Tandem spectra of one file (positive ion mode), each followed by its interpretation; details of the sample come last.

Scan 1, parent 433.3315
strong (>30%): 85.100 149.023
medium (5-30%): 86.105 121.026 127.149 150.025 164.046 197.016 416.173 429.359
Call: Ion C27H45O4+, likely [M+H]+ of C27H44O4; structure open. RT = 488 s.
Peak formulas, by exact mass: 85.100 C6H13+; 149.023 C8H5O3+; 164.046 C9H8O3+•

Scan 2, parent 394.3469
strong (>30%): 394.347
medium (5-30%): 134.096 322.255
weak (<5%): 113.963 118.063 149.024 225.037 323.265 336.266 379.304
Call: Likely DODPA, CC(C)(C)CC(C)(C)c1ccc(Nc2ccc(C(C)(C)CC(C)(C)C)cc2)cc1 (C28H43N, [M+H]+). RT = 503 s

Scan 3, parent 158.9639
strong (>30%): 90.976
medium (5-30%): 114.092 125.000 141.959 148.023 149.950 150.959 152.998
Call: Reads as inorganic or metal-containing ion. RT = 579 s

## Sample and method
Study organism: Homo sapiens
Mass spectrometer: maXis
Sample: strain: Clostridium orbiscindens 1 3 50AFAA; material: culture supernatant; setting: anaerobic; extract: SPE, 100% methanol elution; method: C18 reverse phase, positive ESI, maXis Impact HD; medium: reinforced clostridial medium
Project: HMP cultures full set
Accession: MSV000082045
